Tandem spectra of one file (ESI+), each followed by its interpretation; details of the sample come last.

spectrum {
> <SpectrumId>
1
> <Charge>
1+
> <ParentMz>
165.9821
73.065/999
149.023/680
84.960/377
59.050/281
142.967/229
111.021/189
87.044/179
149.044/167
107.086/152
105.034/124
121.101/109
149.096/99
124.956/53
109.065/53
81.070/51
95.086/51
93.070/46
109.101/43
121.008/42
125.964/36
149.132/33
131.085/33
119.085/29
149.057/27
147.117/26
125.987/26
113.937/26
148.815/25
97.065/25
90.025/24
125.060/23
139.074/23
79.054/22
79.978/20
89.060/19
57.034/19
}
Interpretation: Likely inorganic or metal-containing ion. Retention time: 0.8 min.

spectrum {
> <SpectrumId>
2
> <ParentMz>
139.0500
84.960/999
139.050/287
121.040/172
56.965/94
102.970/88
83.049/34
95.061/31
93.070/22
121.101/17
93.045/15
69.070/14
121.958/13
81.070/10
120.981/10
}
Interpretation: Ion formula C6H7N2O2+; adduct and structure open. Some main peaks are unassigned, so the spectrum may be mixed. Retention time: 1.3 min.

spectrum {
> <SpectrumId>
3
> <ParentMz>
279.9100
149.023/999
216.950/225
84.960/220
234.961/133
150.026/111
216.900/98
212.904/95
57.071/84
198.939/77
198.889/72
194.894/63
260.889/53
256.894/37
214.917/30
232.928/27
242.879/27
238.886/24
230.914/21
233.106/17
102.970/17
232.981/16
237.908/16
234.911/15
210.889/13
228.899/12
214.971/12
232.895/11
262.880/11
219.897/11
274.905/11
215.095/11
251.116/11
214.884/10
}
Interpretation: Likely inorganic or metal-containing ion. Retention time: 1.2 min.

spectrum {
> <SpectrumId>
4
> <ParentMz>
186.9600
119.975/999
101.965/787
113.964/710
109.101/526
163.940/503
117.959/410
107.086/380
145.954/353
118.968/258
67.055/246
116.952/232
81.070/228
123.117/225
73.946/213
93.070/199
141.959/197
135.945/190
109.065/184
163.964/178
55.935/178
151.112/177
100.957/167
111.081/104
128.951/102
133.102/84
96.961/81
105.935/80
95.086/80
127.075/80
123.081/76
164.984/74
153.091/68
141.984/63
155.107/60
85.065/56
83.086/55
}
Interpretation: Likely inorganic or metal-containing ion. Retention time: 1.0 min.

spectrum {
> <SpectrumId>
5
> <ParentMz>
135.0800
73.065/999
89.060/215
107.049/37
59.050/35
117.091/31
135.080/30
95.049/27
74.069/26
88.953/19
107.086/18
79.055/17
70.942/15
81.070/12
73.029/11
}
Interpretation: Ion formula C9H11O+; adduct and structure open. Retention time: 2.1 min.

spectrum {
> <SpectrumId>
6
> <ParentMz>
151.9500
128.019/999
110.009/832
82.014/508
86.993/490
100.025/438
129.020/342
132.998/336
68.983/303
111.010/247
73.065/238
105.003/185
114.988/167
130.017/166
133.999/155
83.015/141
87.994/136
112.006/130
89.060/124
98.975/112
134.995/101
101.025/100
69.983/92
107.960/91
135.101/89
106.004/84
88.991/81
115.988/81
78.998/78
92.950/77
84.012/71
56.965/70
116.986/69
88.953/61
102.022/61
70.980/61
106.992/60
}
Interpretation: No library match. No formula scored well. Retention time: 1.2 min.

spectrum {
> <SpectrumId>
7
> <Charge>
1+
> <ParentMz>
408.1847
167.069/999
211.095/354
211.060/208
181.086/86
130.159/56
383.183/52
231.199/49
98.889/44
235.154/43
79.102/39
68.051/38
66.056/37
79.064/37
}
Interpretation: [M+NH4]+ of C17H26O10; a weak lead is COc1cc(CC(O)CO)cc(OC)c1OC1OC(CO)C(O)C(O)C1O or something close to it. Retention time: 2.1 min.
Candidates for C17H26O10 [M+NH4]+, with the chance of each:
- COc1cc(CC(O)CO)cc(OC)c1OC1OC(CO)C(O)C(O)C1O: 0.30
- Todatriol glucoside, COc1cc(CC(O)COC2OC(CO)C(O)C(O)C2O)cc(O)c1OC: 0.10
- COc1cc(CC(O)COC2OC(CO)C(O)C(O)C2O)cc(OC)c1O: 0.06
- none of these: 0.54
Peaks:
- 167.069: C9H11O3+
- 181.086: C10H13O3+
- 211.060: C10H11O5+
- 235.154: C11H23O5+

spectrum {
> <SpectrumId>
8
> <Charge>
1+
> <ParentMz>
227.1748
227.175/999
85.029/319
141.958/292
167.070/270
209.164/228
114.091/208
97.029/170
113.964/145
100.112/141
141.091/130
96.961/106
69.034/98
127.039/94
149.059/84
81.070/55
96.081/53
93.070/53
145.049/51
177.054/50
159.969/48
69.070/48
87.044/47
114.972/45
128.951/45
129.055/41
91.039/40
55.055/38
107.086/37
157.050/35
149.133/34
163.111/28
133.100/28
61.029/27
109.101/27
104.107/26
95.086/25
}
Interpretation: The ion at 114.091 would be the monomer if this is a proton-bound dimer. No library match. No formula scored well. Neutral losses: H2O to 209.164. Small ions: 149.133 C11H17+, 141.091 C8H13O2+, 114.091 C6H12NO+, 109.101 C8H13+, 107.086 C8H11+, 104.107 C5H14NO+, 100.112 C6H14N+, 97.029 C5H5O2+, 96.081 C6H10N+, 95.086 C7H11+, 93.070 C7H9+, 87.044 C4H7O2+, 85.029 C4H5O2+, 81.070 C6H9+, 69.070 C5H9+, 69.034 C4H5O+, 61.029 C2H5O2+, 55.055 C4H7+. Retention time: 1.7 min.

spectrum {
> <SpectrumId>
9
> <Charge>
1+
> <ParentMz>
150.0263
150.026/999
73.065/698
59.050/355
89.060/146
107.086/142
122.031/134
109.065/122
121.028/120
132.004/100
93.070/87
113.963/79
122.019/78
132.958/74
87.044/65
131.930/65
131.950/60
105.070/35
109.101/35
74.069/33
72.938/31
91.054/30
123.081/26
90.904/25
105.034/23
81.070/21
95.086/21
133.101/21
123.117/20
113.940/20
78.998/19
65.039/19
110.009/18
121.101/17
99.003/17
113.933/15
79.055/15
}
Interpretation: Ion formula C8H5O3+; adduct and structure open. The selected precursor is its M+1 isotope peak. Retention time: 2.2 min.

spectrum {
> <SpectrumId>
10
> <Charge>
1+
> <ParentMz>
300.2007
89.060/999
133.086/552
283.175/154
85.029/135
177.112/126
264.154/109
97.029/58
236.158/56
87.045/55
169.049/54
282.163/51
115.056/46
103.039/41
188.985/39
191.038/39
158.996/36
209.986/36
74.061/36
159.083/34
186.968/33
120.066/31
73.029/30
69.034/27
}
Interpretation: [M+NH4]+ of C12H26O7, probably Hexaethylene glycol, OCCOCCOCCOCCOCCOCCO. Class: Organooxygen compounds. Retention time: 1.6 min.
Candidates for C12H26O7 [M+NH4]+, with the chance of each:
- Hexaethylene glycol, OCCOCCOCCOCCOCCOCCO: 0.87
- none of these: 0.13
Peaks:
- 85.029: C4H5O2+
- 87.045: C4H7O2+
- 89.060: C4H9O2+ (piece *CCOCCO)
- 97.029: C5H5O2+
- 103.039: C4H7O3+
- 133.086: C6H13O3+ (piece *CCOCCOCCO)
- 283.175: C12H27O7+ loss of NH3

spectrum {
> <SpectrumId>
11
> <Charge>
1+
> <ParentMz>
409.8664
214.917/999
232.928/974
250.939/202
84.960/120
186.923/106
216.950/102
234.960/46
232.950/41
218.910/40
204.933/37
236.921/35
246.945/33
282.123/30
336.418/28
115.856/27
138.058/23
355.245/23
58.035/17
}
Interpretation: Likely inorganic or metal-containing ion. Retention time: 1.2 min.

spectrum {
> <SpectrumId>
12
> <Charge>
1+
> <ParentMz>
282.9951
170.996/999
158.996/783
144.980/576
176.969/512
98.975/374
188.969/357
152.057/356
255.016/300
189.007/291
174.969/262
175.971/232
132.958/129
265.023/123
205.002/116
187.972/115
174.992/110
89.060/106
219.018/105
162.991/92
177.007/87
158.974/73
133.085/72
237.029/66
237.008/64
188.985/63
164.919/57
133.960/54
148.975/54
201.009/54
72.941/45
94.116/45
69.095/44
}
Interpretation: Reads as calcium adduct ion (CaC5H8N4O6Na+). Retention time: 1.7 min.

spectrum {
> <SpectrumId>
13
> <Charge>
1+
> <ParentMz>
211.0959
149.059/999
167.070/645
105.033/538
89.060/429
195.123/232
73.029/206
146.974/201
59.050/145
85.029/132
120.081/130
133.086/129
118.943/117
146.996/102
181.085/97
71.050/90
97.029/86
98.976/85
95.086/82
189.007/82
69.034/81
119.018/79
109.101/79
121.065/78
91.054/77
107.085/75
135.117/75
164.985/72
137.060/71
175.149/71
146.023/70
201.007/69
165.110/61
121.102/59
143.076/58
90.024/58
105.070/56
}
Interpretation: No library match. Formula candidates: C11H15O4+, score 0.73. If right, neutral C11H14O4, [M+H]+. If C11H15O4+: fragments: 181.085 C10H13O3+, 167.070 C9H11O3+, 149.059 C9H9O2+, 137.060 C8H9O2+, 121.102 C9H13+, 121.065 C8H9O+, 109.101 C8H13+, 107.085 C8H11+, 105.070 C8H9+, 105.033 C7H5O+, 97.029 C5H5O2+, 95.086 C7H11+, 91.054 C7H7+, 89.060 C4H9O2+, 85.029 C4H5O2+, 73.029 C3H5O2+, 71.050 C4H7O+, 69.034 C4H5O+, 59.050 C3H7O+. Retention time: 1.6 min.

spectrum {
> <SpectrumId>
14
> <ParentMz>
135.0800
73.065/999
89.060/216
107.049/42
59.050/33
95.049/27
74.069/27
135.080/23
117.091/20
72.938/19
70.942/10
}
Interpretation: Ion formula C9H11O+; adduct and structure open. Retention time: 0.8 min.

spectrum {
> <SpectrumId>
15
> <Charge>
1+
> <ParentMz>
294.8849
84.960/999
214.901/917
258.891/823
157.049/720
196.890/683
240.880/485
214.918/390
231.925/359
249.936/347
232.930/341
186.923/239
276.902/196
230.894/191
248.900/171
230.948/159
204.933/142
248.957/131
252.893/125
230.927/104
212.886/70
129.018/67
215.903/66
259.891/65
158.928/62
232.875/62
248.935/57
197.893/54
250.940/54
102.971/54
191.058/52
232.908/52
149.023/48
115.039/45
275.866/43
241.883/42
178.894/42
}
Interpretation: Likely inorganic or metal-containing ion. Retention time: 1.2 min.

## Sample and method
Listed for the study as a whole: Bacteria, Fungi
Instrument: Q Exactive Plus
Material: building material coupon swab
Setting: high humidity chamber (94% relative humidity)
Dataset: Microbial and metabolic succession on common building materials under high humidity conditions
